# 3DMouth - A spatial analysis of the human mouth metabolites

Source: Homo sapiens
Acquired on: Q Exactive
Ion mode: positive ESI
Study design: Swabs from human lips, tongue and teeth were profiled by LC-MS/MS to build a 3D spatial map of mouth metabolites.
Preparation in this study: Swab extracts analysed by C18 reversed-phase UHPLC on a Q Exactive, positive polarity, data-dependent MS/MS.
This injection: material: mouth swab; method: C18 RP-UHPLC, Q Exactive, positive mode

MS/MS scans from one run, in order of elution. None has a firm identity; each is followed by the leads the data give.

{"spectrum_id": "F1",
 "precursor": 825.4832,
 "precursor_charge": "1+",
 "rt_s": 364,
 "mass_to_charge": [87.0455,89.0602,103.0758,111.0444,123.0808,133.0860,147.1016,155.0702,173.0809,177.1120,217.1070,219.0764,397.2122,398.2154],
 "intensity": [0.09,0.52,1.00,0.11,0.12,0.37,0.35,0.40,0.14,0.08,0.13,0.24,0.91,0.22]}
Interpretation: Fragments with one fitting formula: 89.0602 C4H9O2+, 87.0455 C4H7O2+.

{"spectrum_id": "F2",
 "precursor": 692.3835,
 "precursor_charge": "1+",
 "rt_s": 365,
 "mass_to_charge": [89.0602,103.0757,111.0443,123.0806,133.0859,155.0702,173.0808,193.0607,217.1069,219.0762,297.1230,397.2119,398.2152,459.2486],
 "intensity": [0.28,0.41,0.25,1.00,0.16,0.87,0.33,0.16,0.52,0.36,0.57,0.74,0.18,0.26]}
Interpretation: Formula candidates: C33H58NO14+ (100% of fragment height). Fragments with one fitting formula: 89.0602 C4H9O2+.

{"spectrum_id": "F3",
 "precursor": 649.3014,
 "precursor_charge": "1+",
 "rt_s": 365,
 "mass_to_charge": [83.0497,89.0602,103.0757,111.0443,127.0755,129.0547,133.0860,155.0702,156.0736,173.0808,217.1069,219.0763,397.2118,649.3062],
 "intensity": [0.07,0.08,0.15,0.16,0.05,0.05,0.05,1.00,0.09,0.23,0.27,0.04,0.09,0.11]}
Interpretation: Tentative composition C30H49O15+. Estimated probability 0.66.
Possible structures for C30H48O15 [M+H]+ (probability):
  O=C1CCCCC(=O)OCCOCCOC(=O)CCCCC(=O)OCCOCCOC(=O)CCCCC(=O)OCCOCCO1 (in silico) 0.22
  not listed 0.78
Peaks:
  83.0497 C5H7O+
  89.0602 C4H9O2+
  103.0757 C5H11O2+
  111.0443 C6H7O2+
  127.0755 C7H11O2+
  129.0547 C6H9O3+
  173.0808 C8H13O4+
  217.1069 C10H17O5+
  397.2118 C17H33O10+
  649.3062 precursor

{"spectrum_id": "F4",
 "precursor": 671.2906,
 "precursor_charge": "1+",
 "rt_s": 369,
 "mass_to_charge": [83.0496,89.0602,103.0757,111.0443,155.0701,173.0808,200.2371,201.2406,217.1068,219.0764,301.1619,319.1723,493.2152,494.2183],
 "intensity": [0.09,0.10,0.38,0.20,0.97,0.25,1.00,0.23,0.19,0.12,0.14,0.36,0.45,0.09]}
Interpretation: C30H48NaO15+; most likely C30H48O15 as [M+Na]+. No structure assigned. Class: Carboxylic acids and derivatives. This ion alone may not settle the call. Estimated probability 0.87.
Peaks:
  83.0496 C5H7O+
  89.0602 C4H9O2+
  103.0757 C5H11O2+
  111.0443 C6H7O2+
  493.2152 C18H37O15+

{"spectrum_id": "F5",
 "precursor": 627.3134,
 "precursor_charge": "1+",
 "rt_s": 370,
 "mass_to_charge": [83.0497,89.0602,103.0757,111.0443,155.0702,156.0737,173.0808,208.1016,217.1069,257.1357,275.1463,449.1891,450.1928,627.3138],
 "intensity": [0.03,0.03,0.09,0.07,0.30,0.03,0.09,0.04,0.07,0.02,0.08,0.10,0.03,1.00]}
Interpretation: Fragments with one fitting formula: 89.0602 C4H9O2+.

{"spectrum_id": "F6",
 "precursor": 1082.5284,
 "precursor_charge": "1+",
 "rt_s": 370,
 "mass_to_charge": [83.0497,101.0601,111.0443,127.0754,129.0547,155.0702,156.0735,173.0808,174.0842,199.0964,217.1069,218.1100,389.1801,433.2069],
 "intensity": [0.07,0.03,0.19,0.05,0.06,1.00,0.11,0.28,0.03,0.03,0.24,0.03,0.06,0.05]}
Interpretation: Tentative composition C50H84NO24+. This ion alone may not settle the call. Estimated probability 0.61.
Peaks:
  83.0497 C5H7O+
  111.0443 C6H7O2+
  127.0754 C7H11O2+
  129.0547 C6H9O3+
  173.0808 C8H13O4+
  217.1069 C10H17O5+

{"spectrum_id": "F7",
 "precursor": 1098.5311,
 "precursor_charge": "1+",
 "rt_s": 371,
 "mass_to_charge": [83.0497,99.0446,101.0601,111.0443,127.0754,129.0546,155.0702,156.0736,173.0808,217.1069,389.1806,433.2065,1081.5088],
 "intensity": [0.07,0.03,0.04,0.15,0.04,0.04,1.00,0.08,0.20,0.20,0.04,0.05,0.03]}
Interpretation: C50H84NO25+; most likely C50H80O25 as [M+NH4]+. No structure assigned. Estimated probability 0.75.
Peaks:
  83.0497 C5H7O+
  111.0443 C6H7O2+
  127.0754 C7H11O2+
  129.0546 C6H9O3+
  173.0808 C8H13O4+
  217.1069 C10H17O5+

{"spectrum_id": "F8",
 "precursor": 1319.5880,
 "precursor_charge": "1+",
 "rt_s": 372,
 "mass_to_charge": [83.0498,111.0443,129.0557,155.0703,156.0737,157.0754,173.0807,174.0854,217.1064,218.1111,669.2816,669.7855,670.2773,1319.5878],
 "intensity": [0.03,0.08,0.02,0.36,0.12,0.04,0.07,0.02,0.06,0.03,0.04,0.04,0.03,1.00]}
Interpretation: C60H96NaO30+; most likely C30H48O15 as [2M+Na]+. No structure assigned. Class: Carboxylic acids and derivatives. This ion alone may not settle the call. Estimated probability 0.88.
Peaks:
  83.0498 C5H7O+
  111.0443 C6H7O2+
  129.0557 C6H9O3+
  1319.5878 precursor

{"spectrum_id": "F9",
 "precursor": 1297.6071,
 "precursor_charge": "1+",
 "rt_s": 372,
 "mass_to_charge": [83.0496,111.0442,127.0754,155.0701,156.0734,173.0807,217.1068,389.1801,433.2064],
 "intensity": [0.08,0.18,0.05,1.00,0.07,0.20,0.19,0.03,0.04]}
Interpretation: Tentative composition C60H97O30+. Estimated probability 0.66.
Peaks:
  83.0496 C5H7O+
  111.0442 C6H7O2+
  127.0754 C7H11O2+
  173.0807 C8H13O4+
  217.1068 C10H17O5+

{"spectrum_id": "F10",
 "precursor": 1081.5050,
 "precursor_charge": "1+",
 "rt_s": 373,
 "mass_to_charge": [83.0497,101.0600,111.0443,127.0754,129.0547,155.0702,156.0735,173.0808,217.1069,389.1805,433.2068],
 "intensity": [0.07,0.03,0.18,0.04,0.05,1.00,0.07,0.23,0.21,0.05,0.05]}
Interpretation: Tentative composition C50H81O25+. Estimated probability 0.56.
Peaks:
  83.0497 C5H7O+
  111.0443 C6H7O2+
  127.0754 C7H11O2+
  129.0547 C6H9O3+
  173.0808 C8H13O4+
  217.1069 C10H17O5+
  389.1805 C18H29O9+

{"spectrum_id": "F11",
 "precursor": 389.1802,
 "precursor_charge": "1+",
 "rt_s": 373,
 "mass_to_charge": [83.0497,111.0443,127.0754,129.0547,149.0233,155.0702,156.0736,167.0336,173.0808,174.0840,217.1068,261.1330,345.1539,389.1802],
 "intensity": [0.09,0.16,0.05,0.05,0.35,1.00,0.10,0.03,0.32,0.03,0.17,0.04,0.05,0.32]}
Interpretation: [M+H]+ of C18H28O9; best candidate, uncertain: 1,4,7,14,17-pentaoxacyclotricosane-8,13,18,23-tetrone, O=C1CCCCC(=O)OCCOC(=O)CCCCC(=O)OCCOCCO1. Estimated probability 0.65.
Possible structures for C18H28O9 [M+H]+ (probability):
  1,4,7,14,17-pentaoxacyclotricosane-8,13,18,23-tetrone, O=C1CCCCC(=O)OCCOC(=O)CCCCC(=O)OCCOCCO1 0.65
  not listed 0.35
Peaks:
  83.0497 C5H7O+
  111.0443 C6H7O2+
  127.0754 C7H11O2+
  129.0547 C6H9O3+
  149.0233 C8H5O3+
  173.0808 C8H13O4+
  217.1068 C10H17O5+
  261.1330 C12H21O6+
  345.1539 C16H25O8+ (loss of C2H4O)
  389.1802 precursor

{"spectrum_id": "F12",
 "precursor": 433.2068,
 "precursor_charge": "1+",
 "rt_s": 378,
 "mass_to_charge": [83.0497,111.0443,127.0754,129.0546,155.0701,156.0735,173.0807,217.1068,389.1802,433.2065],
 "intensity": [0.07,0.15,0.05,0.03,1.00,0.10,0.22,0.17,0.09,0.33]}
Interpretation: [M+H]+ of C20H32O10; best candidate, uncertain: 1,4,7,14,17,20-hexaoxacyclohexacosane-8,13,21,26-tetrone, O=C1CCCCC(=O)OCCOCCOC(=O)CCCCC(=O)OCCOCCO1. Class: Carboxylic acids and derivatives. Estimated probability 0.67.
Possible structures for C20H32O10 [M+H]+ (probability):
  1,4,7,14,17,20-hexaoxacyclohexacosane-8,13,21,26-tetrone, O=C1CCCCC(=O)OCCOCCOC(=O)CCCCC(=O)OCCOCCO1 0.67
  not listed 0.33
Peaks:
  83.0497 C5H7O+
  111.0443 C6H7O2+
  127.0754 C7H11O2+
  173.0807 C8H13O4+
  217.1068 C10H17O5+
  389.1802 C18H29O9+ (loss of C2H4O)
  433.2065 precursor

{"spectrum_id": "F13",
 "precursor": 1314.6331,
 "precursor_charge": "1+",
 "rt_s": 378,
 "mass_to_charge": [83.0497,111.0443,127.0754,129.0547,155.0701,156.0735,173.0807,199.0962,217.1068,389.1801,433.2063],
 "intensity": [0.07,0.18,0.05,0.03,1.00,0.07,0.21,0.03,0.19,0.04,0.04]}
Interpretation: C60H100NO30+; most likely C30H48O15 as [2M+NH4]+. No structure assigned. Class: Carboxylic acids and derivatives. This ion alone may not settle the call. Estimated probability 0.89.
Peaks:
  83.0497 C5H7O+
  111.0443 C6H7O2+
  127.0754 C7H11O2+
  173.0807 C8H13O4+
  217.1068 C10H17O5+

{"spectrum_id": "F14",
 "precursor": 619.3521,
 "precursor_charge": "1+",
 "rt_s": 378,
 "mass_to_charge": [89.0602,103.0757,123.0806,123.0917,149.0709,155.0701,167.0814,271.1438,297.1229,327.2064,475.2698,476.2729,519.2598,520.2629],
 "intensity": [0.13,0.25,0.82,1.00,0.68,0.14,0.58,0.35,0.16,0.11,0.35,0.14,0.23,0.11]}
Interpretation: Fragments with one fitting formula: 89.0602 C4H9O2+.

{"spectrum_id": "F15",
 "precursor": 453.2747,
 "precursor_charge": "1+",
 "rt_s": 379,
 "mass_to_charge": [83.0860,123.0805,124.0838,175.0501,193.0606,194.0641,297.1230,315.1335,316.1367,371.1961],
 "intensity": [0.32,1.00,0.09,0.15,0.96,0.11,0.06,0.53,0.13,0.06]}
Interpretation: Tentative composition C27H37N2O4+. Estimated probability 0.52.
Peaks:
  83.0860 C6H11+
  123.0805 C8H11O+
  175.0501 C9H7N2O2+
  193.0606 C9H9N2O3+
  297.1230 C17H17N2O3+
  315.1335 C17H19N2O4+
  371.1961 C21H27N2O4+ (loss of C6H10)
